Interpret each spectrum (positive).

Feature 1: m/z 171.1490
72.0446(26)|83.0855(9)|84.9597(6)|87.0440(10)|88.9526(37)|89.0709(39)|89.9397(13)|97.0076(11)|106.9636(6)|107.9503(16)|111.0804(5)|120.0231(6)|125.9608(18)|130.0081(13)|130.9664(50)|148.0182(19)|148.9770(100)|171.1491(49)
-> Ion formula probably C9H19N2O+. Much of the strong signal is not assigned to this ion. Elutes at 144 s.

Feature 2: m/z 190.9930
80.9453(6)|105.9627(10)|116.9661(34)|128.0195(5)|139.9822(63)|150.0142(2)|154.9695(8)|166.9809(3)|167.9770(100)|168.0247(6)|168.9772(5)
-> Likely inorganic or metal-containing ion. Estimated probability 0.80. Elutes at 144 s.

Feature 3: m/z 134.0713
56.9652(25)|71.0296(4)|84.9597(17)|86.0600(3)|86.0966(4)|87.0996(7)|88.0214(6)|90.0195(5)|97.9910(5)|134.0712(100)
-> No confident match or formula. Elutes at 145 s.

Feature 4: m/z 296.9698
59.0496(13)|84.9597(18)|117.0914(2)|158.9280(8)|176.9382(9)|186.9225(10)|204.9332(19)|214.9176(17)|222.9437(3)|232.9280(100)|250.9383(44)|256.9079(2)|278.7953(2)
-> Likely inorganic or metal-containing ion. Estimated probability 0.80. Elutes at 147 s.

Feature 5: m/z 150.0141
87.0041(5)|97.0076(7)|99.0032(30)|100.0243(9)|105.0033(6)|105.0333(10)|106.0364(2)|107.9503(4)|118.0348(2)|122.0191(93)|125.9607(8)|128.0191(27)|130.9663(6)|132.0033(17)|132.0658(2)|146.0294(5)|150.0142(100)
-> Neutral losses: H2O to 132.0033, CO to 122.0191. Elutes at 147 s.

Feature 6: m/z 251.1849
57.0339(6) C3H5O+ (loss of C9H22O4)|59.0495(100) C3H7O+ (loss of C9H20O4)|80.9480(3)|84.9598(3)|117.0911(16) C6H13O2+ (loss of C6H14O3)|158.9294(3)|171.0025(2)|200.9183(5)|210.9508(6)|218.9292(3)|228.9141(10)|228.9612(4)|232.9279(11)
-> [M+H]+ of C12H26O5; best candidate, uncertain: Tetrapropylene glycol, CC(O)COC(C)COC(C)COC(C)CO. Likely class: Organooxygen compounds. Estimated probability 0.63. Elutes at 149 s.
Ranked candidates for C12H26O5 [M+H]+: Tetrapropylene glycol, CC(O)COC(C)COC(C)COC(C)CO 0.63; CC(O)COC(C)COCC(C)OCC(C)O 0.05; not listed 0.32

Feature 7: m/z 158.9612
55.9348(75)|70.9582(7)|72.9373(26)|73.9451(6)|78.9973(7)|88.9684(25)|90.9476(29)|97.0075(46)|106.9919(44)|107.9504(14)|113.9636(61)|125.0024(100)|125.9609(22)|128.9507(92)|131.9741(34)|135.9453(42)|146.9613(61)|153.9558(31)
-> Likely inorganic or metal-containing ion. Estimated probability 0.80. Elutes at 149 s.

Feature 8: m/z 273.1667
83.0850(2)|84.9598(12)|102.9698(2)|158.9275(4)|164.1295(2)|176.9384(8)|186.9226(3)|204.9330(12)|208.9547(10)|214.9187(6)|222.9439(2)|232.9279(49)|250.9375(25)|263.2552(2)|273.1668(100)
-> Composition C12H26NaO5+; not identified further. This ion alone may not settle the call. Much of the strong signal is not assigned to this ion. Elutes at 151 s.

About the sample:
Organism listed for the study: Homo sapiens
Acquired on: Q Exactive
Preparation in this study: Thermo Q Exactive, C18 reversed-phase UHPLC, positive polarity data-dependent LC-MS/MS.
Method: C18 RP-UHPLC, positive mode, Q Exactive
Material: baby formula
Product: Abbott Pro Sensitive
Data set: FOOD Project - Baby Formula
